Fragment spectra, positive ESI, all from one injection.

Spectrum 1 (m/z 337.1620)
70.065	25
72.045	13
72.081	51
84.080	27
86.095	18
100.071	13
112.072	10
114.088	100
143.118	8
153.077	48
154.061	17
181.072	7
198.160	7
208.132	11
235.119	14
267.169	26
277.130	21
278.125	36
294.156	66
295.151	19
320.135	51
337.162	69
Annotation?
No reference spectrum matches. No confident formula. Losses from the precursor: NH3 to 320.135, C2H2O to 295.151, HNCO to 294.156. Low-mass fragments fit 72.081 C4H10N+, 72.045 C3H6NO+, 70.065 C4H8N+. Commonly read as 70.065 (proline immonium), though other structures fit. RT = 7.2 min

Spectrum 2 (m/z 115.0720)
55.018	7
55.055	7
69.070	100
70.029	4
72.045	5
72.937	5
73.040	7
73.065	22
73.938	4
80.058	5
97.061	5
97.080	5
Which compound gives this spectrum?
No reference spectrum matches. No confident formula. RT = 7.2 min

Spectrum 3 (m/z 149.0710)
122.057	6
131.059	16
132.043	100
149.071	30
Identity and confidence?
Likely formula C8H8N2O ([M+H]+, ion C8H9N2O+). Estimated probability 0.78. RT = 7.2 min.
Peak assignments: 149.071 precursor; 132.043 C8H6NO+ (NH3 lost); 131.059 C8H7N2+ (H2O lost)

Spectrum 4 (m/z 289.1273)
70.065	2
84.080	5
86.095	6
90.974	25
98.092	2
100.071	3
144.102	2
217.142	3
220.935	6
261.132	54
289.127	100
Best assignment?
Likely formula C12H18N4O3 ([M+Na]+, ion C12H18N4NaO3+). Class: Carboxylic acids and derivatives. Estimated probability 0.78. RT = 7.3 min.
Peak assignments: 289.127 precursor; 261.132 C11H18N4NaO2+ (CO lost); 217.142 C10H18N4Na+ (C2O3 lost); 144.102 C7H14NO2+ (C5H4N3NaO lost); 86.095 C5H12N+; 84.080 C5H10N+; 70.065 C4H8N+

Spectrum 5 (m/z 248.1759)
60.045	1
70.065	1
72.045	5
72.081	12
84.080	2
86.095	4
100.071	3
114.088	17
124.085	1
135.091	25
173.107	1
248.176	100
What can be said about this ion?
Best ion formula, uncertain: C14H22N3O+. Estimated probability 0.58. RT = 7.3 min.
Peak assignments: 248.176 precursor; 173.107 C11H13N2+ (C3H9NO lost); 135.091 C8H11N2+ (C6H11NO lost); 86.095 C5H12N+ (C9H10N2O lost); 84.080 C5H10N+ (C9H12N2O lost); 72.081 C4H10N+ (C10H12N2O lost); 72.045 C3H6NO+ (C11H16N2 lost); 70.065 C4H8N+ (C10H14N2O lost); 60.045 C2H6NO+ (C12H16N2 lost)

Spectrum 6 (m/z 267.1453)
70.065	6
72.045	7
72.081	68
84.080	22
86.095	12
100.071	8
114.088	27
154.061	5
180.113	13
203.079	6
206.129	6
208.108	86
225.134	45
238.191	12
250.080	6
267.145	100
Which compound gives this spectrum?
Likely formula C12H18N4O3 ([M+H]+, ion C12H19N4O3+). This ion alone may not settle the call. Estimated probability 0.73. RT = 7.3 min.
Peak assignments: 267.145 precursor; 225.134 C10H17N4O2+ (C2H2O lost); 208.108 C10H14N3O2+ (C2H5NO lost); 206.129 C11H16N3O+ (CH3NO2 lost); 180.113 C9H14N3O+ (C3H5NO2 lost); 154.061 C6H8N3O2+ (C6H11NO lost); 86.095 C5H12N+ (C7H7N3O3 lost); 84.080 C5H10N+ (C7H9N3O3 lost); 72.081 C4H10N+ (C8H9N3O3 lost); 72.045 C3H6NO+ (C9H13N3O2 lost); 70.065 C4H8N+ (C8H11N3O3 lost)

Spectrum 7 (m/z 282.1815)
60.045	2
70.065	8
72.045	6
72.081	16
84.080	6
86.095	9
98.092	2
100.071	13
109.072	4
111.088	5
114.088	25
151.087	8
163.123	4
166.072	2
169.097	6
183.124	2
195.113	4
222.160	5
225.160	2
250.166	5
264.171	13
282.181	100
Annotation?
Best ion formula, uncertain: C14H24N3O3+. Estimated probability 0.65. RT = 7.3 min.
Peak assignments: 282.181 precursor; 264.171 C14H22N3O2+ (H2O lost); 225.160 C12H21N2O2+ (C2H3NO lost); 222.160 C12H20N3O+ (C2H4O2 lost); 195.113 C10H15N2O2+ (C4H9NO lost); 169.097 C8H13N2O2+ (C6H11NO lost); 163.123 C10H15N2+ (C4H9NO3 lost); 151.087 C8H11N2O+ (C6H13NO2 lost); 86.095 C5H12N+ (C9H12N2O3 lost); 84.080 C5H10N+ (C9H14N2O3 lost); 72.081 C4H10N+; 72.045 C3H6NO+; 70.065 C4H8N+; 60.045 C2H6NO+

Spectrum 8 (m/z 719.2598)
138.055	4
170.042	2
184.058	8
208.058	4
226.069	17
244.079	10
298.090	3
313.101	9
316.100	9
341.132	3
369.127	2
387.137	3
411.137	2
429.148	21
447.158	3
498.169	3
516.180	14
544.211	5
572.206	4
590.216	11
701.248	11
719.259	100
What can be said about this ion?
[M+Na]+ of C27H44N4O17; a weak lead is (NAG)(NAM)-Ae, CC(=O)NC1C(OC2C(CO)OC(O)C(NC(C)=O)C2OC(C)C(=O)NC(C)C(=O)NC(CCC(=O)O)C(=O)O)OC(CO)C(O)C1O or something close to it. Estimated probability 0.58. RT = 7.3 min.
Candidates for C27H44N4O17 [M+Na]+, with the chance of each: (NAG)(NAM)-Ae, CC(=O)NC1C(OC2C(CO)OC(O)C(NC(C)=O)C2OC(C)C(=O)NC(C)C(=O)NC(CCC(=O)O)C(=O)O)OC(CO)C(O)C1O, p=0.32; none of these, p=0.68
Peak assignments: 719.259 precursor; 701.248 C27H42N4NaO16+ (H2O lost); 572.206 C24H34N3O13+ (C3H10NNaO4 lost); 544.211 C23H34N3O12+ (C4H10NNaO5 lost); 516.180 C21H30N3O12+; 429.148 C18H25N2O10+; 411.137 C18H23N2O9+; 369.127 C14H22N2NaO8+; 316.100 C11H16N4O7+•; 313.101 C25H13+; 298.090 C11H14N4O6+•; 226.069 C8H13NNaO5+; 208.058 C8H11NNaO4+; 184.058 C6H11NNaO4+; 170.042 C5H9NNaO4+; 138.055 C7H8NO2+

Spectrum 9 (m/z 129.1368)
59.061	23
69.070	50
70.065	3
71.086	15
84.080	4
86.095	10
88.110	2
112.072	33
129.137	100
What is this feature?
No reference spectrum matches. No confident formula. RT = 7.3 min

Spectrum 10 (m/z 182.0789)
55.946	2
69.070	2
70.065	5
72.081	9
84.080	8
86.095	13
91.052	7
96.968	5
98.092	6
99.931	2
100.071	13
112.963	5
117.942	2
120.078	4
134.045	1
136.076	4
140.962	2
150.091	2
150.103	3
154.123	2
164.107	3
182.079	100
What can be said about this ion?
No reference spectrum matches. No confident formula. Low-mass fragments fit 72.081 C4H10N+, 70.065 C4H8N+, 69.070 C5H9+. Commonly read as 70.065 (proline immonium), though other structures fit. RT = 7.3 min

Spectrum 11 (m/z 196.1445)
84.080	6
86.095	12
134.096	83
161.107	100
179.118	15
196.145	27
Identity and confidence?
Likely formula C10H17N3O ([M+H]+, ion C10H18N3O+). Estimated probability 0.71. RT = 7.3 min.
Candidates for C10H17N3O [M+H]+, with the chance of each: NCCCCCn1cccc1C(N)=O (in silico), p=0.10; none of these, p=0.90
Peak assignments: 196.145 precursor; 179.118 C10H15N2O+ (NH3 lost); 161.107 C10H13N2+ (H2O + NH3 lost); 134.096 C9H12N+ (CH6N2O lost); 86.095 C5H12N+ (C5H6N2O lost); 84.080 C5H10N+ (C5H8N2O lost)

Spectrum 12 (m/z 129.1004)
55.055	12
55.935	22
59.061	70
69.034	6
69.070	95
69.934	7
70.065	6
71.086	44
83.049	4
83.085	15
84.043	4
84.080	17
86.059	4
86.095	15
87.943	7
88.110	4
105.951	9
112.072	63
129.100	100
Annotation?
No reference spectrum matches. No confident formula. Losses from the precursor: HNCO to 86.095, CH3NO to 84.080. Low-mass fragments fit 83.085 C6H11+. RT = 7.4 min

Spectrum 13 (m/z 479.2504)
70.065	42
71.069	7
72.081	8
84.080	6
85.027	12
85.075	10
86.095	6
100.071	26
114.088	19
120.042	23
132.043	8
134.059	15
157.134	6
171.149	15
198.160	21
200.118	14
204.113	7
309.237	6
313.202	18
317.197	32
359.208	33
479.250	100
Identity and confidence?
Best ion formula, uncertain: C23H35N4O7+. This spectrum alone may not be enough to confirm it. Estimated probability 0.53. RT = 7.4 min.
Peak assignments: 479.250 precursor; 359.208 C21H29NO4+•; 317.197 C19H27NO3+•; 313.202 C20H27NO2+•; 204.113 C11H14N3O+; 200.118 C12H14N3+; 198.160 C10H20N3O+; 171.149 C9H19N2O+; 157.134 C8H17N2O+; 134.059 C8H8NO+; 132.043 C8H6NO+; 86.095 C5H12N+; 85.075 C4H9N2+; 85.027 C4H5O2+; 84.080 C5H10N+; 72.081 C4H10N+; 70.065 C4H8N+

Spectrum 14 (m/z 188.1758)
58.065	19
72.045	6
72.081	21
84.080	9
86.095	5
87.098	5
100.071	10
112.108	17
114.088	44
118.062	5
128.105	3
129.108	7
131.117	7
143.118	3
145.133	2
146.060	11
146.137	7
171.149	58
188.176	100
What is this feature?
Tentatively N8-Acetylspermidine, CC(=O)NCCCCNCCCN (C9H21N3O, [M+H]+). This spectrum alone may not be enough to confirm it. Estimated probability 0.61. RT = 7.4 min.
Candidates for C9H21N3O [M+H]+, with the chance of each: N8-Acetylspermidine, CC(=O)NCCCCNCCCN, p=0.61; none of these, p=0.39
Peak assignments: 188.176 precursor; 171.149 C9H19N2O+ (NH3 lost); 145.133 C7H17N2O+ (C2H5N lost); 143.118 C7H15N2O+ (C2H7N lost); 131.117 C6H15N2O+ (C3H7N lost); 86.095 C5H12N+ (C4H10N2O lost); 84.080 C5H10N+ (C4H12N2O lost); 72.081 C4H10N+ (C5H12N2O lost); 72.045 C3H6NO+ (C6H16N2 lost); 58.065 C3H8N+ (C6H14N2O lost)

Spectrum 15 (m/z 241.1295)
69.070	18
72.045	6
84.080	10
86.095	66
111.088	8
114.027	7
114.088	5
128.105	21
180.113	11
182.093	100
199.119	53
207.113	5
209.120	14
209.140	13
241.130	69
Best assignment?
Best ion formula, uncertain: C10H17N4O3+. Estimated probability 0.57. RT = 7.4 min.
Peak assignments: 241.130 precursor; 199.119 C8H15N4O2+ (C2H2O lost); 182.093 C8H12N3O2+ (C2H5NO lost); 180.113 C9H14N3O+ (CH3NO2 lost); 86.095 C5H12N+ (C5H5N3O3 lost); 84.080 C5H10N+ (C5H7N3O3 lost); 72.045 C3H6NO+ (C7H11N3O2 lost); 69.070 C5H9+ (C5H8N4O3 lost)

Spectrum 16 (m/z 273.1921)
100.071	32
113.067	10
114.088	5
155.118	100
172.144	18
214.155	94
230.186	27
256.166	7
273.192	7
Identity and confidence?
Best ion formula, uncertain: C12H25N4O3+. Estimated probability 0.79. RT = 7.4 min.
Peak assignments: 273.192 precursor; 230.186 C11H24N3O2+ (HNCO lost); 214.155 C10H20N3O2+ (C2H5NO lost); 172.144 C8H18N3O+ (C4H7NO2 lost); 155.118 C8H15N2O+ (C4H10N2O2 lost)

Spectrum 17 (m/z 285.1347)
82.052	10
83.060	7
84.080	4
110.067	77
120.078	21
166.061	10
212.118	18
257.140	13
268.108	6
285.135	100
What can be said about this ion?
Composition C15H17N4O2+; not identified further. A better scan would help confirm this. RT = 7.4 min

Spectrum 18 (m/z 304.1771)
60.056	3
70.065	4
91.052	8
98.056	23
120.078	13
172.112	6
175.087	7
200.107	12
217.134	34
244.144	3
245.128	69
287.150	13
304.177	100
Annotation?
[M+H]+ of C15H21N5O2; a weak lead is N=C(N)NCCCC1NC(=O)C(Cc2ccccc2)NC1=O or something close to it. Class: Carboxylic acids and derivatives. Estimated probability 0.52. RT = 7.4 min.
Candidates for C15H21N5O2 [M+H]+, with the chance of each: N=C(N)NCCCC1NC(=O)C(Cc2ccccc2)NC1=O, p=0.44; none of these, p=0.56
Peak assignments: 304.177 precursor; 245.128 C14H17N2O2+ (CH5N3 lost); 244.144 C14H18N3O+ (CH4N2O lost); 217.134 C13H17N2O+ (C2H5N3O lost); 200.107 C13H14NO+ (C2H8N4O lost); 175.087 C10H11N2O+ (C5H11N3O lost); 172.112 C12H14N+ (C3H8N4O2 lost); 70.065 C4H8N+

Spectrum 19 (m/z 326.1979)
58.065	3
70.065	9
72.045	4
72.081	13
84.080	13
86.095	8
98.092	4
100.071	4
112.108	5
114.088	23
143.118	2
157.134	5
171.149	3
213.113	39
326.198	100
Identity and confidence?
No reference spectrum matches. No confident formula. Low-mass fragments fit 72.081 C4H10N+, 72.045 C3H6NO+, 70.065 C4H8N+. Commonly read as 70.065 (proline immonium), though other structures fit. RT = 7.5 min

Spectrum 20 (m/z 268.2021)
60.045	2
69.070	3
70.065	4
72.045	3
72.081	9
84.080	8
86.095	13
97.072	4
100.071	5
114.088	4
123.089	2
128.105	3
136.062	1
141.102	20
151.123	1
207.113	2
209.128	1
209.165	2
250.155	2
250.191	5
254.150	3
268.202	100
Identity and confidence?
Best ion formula, uncertain: C14H26N3O2+. Estimated probability 0.81. RT = 7.5 min.
Peak assignments: 268.202 precursor; 250.191 C14H24N3O+ (H2O lost); 209.165 C12H21N2O+ (C2H5NO lost); 209.128 C11H17N2O2+ (C3H9N lost); 151.123 C9H15N2+ (C5H11NO2 lost); 141.102 C7H13N2O+ (C7H13NO lost); 86.095 C5H12N+ (C9H14N2O2 lost); 84.080 C5H10N+ (C9H16N2O2 lost); 72.081 C4H10N+ (C10H16N2O2 lost); 72.045 C3H6NO+ (C11H20N2O lost); 70.065 C4H8N+ (C10H18N2O2 lost); 69.070 C5H9+ (C9H17N3O2 lost); 60.045 C2H6NO+

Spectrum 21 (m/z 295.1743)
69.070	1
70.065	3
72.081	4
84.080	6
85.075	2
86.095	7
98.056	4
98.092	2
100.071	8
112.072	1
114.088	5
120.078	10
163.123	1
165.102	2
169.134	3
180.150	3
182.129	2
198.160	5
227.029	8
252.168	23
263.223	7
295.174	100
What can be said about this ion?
Best ion formula, uncertain: C12H24N4NaO3+. This ion alone may not settle the call. Estimated probability 0.78. RT = 7.5 min.
Peak assignments: 295.174 precursor; 252.168 C11H23N3NaO2+ (HNCO lost); 198.160 C10H20N3O+ (C2H4NNaO2 lost); 182.129 C9H16N3O+ (C3H8NNaO2 lost); 180.150 C10H18N3+ (C2H6NNaO3 lost); 169.134 C9H17N2O+ (C3H7N2NaO2 lost); 165.102 C9H13N2O+ (C3H11N2NaO2 lost); 163.123 C10H15N2+ (C2H9N2NaO3 lost); 120.078 C6H11NNa+ (C6H13N3O3 lost); 86.095 C5H12N+; 85.075 C4H9N2+; 84.080 C5H10N+; 72.081 C4H10N+; 70.065 C4H8N+; 69.070 C5H9+

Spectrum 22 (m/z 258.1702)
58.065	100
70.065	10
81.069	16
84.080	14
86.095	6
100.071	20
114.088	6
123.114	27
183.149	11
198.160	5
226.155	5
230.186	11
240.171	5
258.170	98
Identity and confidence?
Best ion formula, uncertain: C13H24NO4+. This spectrum alone may not be enough to confirm it. Estimated probability 0.81. RT = 7.5 min.
Candidates for C13H23NO4 [M+H]+, with the chance of each: 4-oxo-4-(2,2,6,6-tetramethylpiperidin-4-yl)oxybutanoic acid, CC1(C)CC(OC(=O)CCC(=O)O)CC(C)(C)N1, p=0.32; COC(=O)CC(=O)OC1CC(C)(C)NC(C)(C)C1, p=0.05; none of these, p=0.63
Peak assignments: 258.170 precursor; 86.095 C5H12N+ (C8H12O4 lost); 84.080 C5H10N+ (C8H14O4 lost); 81.069 C6H9+ (C7H15NO4 lost); 70.065 C4H8N+ (C9H16O4 lost); 58.065 C3H8N+

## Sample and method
Sample origin: Caenorhabditis elegans
MS platform: Q Exactive HF
Preparation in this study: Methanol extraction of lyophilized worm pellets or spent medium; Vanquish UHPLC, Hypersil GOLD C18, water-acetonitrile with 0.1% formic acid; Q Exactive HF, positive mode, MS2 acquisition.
Sample: method: positive ion mode; genotype: cest-33 mutant; material: spent medium (exo-metabolome)
Project: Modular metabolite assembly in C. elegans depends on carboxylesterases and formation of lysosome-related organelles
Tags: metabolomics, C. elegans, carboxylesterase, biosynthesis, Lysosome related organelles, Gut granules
